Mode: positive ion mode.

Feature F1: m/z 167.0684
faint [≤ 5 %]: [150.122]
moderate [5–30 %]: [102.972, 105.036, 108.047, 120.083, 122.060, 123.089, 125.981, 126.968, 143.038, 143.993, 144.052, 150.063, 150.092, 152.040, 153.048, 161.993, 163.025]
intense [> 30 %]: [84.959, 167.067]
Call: Likely inorganic or metal-containing ion. A better scan would help confirm this. Retention time: 0.6 min.

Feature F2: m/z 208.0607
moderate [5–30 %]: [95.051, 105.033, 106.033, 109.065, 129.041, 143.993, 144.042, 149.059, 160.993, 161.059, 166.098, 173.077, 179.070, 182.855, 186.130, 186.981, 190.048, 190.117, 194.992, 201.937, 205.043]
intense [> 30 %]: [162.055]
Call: Ion C10H10NO4+, likely [M+H]+ of C10H9NO4; structure open. Retention time: 0.7 min.
Annotated peaks: 162.055 C9H8NO2+ (loss of CH2O2); 149.059 C9H9O2+ (loss of CHNO2); 109.065 C7H9O+ (loss of C3HNO3); 105.033 C7H5O+

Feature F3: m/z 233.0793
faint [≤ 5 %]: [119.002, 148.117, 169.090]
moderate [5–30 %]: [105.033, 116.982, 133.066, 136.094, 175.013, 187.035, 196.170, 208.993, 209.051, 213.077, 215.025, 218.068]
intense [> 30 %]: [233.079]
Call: Ion formula probably C13H13O4+. A better scan would help confirm this. Retention time: 0.8 min.

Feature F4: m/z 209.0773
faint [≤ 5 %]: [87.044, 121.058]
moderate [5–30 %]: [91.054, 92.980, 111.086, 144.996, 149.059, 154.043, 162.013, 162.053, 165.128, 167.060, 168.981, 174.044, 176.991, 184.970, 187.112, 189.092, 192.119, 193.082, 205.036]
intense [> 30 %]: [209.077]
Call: Ion formula probably C9H14NaO4+. A better scan would help confirm this. Retention time: 0.8 min.

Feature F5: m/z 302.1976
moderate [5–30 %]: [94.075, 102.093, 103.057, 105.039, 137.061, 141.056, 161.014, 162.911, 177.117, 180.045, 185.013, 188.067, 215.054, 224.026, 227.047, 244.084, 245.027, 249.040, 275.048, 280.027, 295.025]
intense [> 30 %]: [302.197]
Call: Ion formula probably C15H28NO5+. A better scan would help confirm this. Retention time: 0.8 min.

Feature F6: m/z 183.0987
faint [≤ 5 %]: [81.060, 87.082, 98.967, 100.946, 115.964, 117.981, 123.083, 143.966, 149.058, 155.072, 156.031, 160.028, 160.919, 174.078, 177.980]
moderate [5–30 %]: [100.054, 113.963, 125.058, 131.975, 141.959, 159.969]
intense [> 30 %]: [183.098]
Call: Likely inorganic or metal-containing ion. A better scan would help confirm this. Retention time: 0.9 min.

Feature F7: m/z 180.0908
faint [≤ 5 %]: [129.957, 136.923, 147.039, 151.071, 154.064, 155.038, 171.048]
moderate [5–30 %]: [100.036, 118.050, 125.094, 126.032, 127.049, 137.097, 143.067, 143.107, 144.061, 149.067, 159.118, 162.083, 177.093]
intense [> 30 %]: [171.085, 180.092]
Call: Formula: undetermined. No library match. Retention time: 0.9 min.

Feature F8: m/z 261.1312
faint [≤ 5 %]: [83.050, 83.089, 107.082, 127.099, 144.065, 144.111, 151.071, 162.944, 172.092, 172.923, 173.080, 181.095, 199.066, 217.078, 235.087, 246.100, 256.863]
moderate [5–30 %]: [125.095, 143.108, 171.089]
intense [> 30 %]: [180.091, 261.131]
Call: Ion formula probably C10H22NaO6+. Another ion of the same compound would help confirm this. Retention time: 1.0 min.

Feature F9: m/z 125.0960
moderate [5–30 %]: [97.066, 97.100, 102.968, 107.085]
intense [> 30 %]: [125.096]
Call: Ion C8H13O+, likely [M+H]+ of C8H12O; structure open. Retention time: 1.0 min.
Annotated peaks: 125.096 precursor; 107.085 C8H11+ (loss of H2O); 97.100 C7H13+ (loss of CO)
Candidates for C8H12O [M+H]+, with the chance of each: 3,4,4-Trimethyl-2-cyclopenten-1-one, CC1=CC(=O)CC1(C)C 0.10; 2-ethenyl-2-methylcyclopentan-1-one, C=CC1(C)CCCC1=O 0.06; 2-ethyl-3-methylcyclopent-2-en-1-one, CCC1=C(C)CCC1=O 0.05; none of these 0.79

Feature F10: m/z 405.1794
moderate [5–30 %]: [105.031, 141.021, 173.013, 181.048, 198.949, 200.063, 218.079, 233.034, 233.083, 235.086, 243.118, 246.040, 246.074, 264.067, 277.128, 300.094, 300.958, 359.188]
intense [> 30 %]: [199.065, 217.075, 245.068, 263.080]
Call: Ion formula probably C24H25N2O4+. A better scan would help confirm this. Retention time: 1.0 min.
Annotated peaks: 263.080 C16H11N2O2+; 245.068 C13H11NO4+•; 243.118 C19H15+; 235.086 C15H11N2O+; 217.075 C15H9N2+

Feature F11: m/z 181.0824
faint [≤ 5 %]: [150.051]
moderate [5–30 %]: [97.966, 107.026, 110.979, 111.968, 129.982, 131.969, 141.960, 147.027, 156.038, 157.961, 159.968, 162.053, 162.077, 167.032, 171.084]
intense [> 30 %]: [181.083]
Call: Likely inorganic or metal-containing ion. A better scan would help confirm this. Retention time: 1.0 min.

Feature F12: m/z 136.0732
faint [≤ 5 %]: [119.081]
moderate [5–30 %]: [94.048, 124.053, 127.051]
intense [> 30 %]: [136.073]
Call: Ion formula probably C6H11NNaO+. Retention time: 1.0 min.

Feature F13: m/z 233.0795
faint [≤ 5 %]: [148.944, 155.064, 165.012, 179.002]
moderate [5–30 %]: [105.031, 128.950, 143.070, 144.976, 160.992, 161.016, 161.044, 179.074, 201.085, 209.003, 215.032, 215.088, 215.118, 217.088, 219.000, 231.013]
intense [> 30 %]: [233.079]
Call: Ion formula probably C13H13O4+. A better scan would help confirm this. Retention time: 1.1 min.

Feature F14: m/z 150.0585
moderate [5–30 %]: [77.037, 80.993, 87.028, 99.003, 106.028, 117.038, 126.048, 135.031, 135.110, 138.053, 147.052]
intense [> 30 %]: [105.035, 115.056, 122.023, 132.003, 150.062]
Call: Ion formula probably C5H12NO2S+. This spectrum alone may not be enough to confirm it. Retention time: 1.2 min.

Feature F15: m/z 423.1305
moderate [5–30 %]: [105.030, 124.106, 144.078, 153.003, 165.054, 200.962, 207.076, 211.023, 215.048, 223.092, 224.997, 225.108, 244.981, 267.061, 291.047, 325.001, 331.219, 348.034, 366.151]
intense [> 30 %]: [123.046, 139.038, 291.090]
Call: Ion formula probably C20H23O10+. Much of the strong signal is not assigned to this ion. Retention time: 1.3 min.

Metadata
Organism: Homo sapiens
Acquired on: maXis
Run details: material: feces
Title: Danone fermentation study
